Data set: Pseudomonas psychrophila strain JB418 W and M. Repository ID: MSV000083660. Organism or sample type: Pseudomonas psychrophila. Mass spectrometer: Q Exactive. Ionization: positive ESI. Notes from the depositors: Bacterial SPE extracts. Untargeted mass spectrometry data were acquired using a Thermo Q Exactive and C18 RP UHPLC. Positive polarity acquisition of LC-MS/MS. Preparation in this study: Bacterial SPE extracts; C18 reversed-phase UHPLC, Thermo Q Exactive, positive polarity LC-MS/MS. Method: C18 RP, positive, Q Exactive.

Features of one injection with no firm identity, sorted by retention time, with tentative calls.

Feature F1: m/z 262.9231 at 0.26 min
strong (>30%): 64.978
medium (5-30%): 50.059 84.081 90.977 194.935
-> Likely inorganic or metal-containing ion. (p = 0.65)

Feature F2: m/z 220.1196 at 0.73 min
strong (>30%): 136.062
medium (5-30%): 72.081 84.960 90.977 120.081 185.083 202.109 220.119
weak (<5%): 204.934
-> [M+H]+ of C10H13N5O, probably Zeatin, CC(=CCNc1nc[nH]c2ncnc1-2)CO. Class: Imidazopyrimidines. (p = 0.89).
Peak formulas, by exact mass: 72.081 C4H10N+; 120.081 C8H10N+; 136.062 C5H6N5+ protonated adenine; 185.083 C10H9N4+ (H2O + NH3 lost); 202.109 C10H12N5+ (H2O lost); 220.119 C10H14N5O+ (precursor)
Possible structures for C10H13N5O [M+H]+ (probability): Zeatin, CC(=CCNc1nc[nH]c2ncnc1-2)CO, p=0.89; other, p=0.11

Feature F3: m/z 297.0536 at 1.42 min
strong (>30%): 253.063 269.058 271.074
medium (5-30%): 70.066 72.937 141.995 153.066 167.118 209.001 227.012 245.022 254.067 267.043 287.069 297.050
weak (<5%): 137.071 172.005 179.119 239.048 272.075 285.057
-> Likely iron adduct ion: FeC11H17N2O4+. (p = 0.79)

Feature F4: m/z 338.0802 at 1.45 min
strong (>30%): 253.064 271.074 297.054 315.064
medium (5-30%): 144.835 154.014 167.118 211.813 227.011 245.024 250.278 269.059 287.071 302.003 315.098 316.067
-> Fragments with one fitting formula: 154.014 C6H4NO4+.

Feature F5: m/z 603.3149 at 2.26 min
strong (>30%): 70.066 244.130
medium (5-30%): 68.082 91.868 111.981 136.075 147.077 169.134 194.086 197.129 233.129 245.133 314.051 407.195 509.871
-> [M+H]+ of C29H42N6O8; probably CC(C)C(N)C(=O)N1CCCC1C(=O)NC(Cc1ccc(O)cc1)C(=O)N1CCCC1C(=O)NC(CCC(N)=O)C(=O)O or a near isomer. (p = 0.77).
Peak formulas, by exact mass: 70.066 C4H8N+; 136.075 C8H10NO+; 147.077 C5H11N2O3+; 169.134 C9H17N2O+; 197.129 C10H17N2O2+; 233.129 C13H17N2O2+; 244.130 C10H18N3O4+
Possible structures for C29H42N6O8 [M+H]+ (probability): CC(C)C(N)C(=O)N1CCCC1C(=O)NC(Cc1ccc(O)cc1)C(=O)N1CCCC1C(=O)NC(CCC(N)=O)C(=O)O, p=0.77; other, p=0.23

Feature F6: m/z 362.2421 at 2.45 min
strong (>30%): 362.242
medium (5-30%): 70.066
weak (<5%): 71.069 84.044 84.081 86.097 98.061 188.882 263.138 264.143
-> [M+Na]+ of C18H33N3O3, probably O=C1CCCCCNC(=O)CCCCCNC(=O)CCCCCN1. Class: Lactams. Another ion of the same compound would help confirm this. (p = 0.70).
Peak formulas, by exact mass: 70.066 C4H8N+; 84.044 C4H6NO+; 84.081 C5H10N+; 86.097 C5H12N+; 98.061 C5H8NO+; 263.138 C12H20N2NaO3+ (C6H13N lost); 362.242 C18H33N3NaO3+ (precursor)

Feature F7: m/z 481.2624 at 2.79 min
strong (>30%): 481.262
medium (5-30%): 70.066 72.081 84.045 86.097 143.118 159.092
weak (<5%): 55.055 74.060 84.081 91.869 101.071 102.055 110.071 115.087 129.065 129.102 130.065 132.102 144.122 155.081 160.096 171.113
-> Tentative formulas, best first: C18H37N6O9+ (score 0.08, explains 92%). Fragments with one fitting formula: 171.113 C8H15N2O2+, 159.092 C10H11N2+, 143.118 C7H15N2O+, 132.102 C6H14NO2+, 130.065 C9H8N+, 129.102 C6H13N2O+, 115.087 C5H11N2O+, 110.071 C5H8N3+, 102.055 C4H8NO2+, 101.071 C4H9N2O+, 86.097 C5H12N+, 84.081 C5H10N+, 84.045 C4H6NO+, 74.060 C3H8NO+, 72.081 C4H10N+, 70.066 C4H8N+, 55.055 C4H7+.

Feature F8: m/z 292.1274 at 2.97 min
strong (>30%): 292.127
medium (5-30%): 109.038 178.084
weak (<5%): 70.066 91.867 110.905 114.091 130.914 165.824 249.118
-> Best ion formula, uncertain: C12H19N3NaO4+. (p = 0.71).
Peak formulas, by exact mass: 70.066 C4H8N+; 109.038 C3H6N2NaO+; 114.091 C6H12NO+; 178.084 C8H13NNaO2+; 292.127 C12H19N3NaO4+ (precursor)
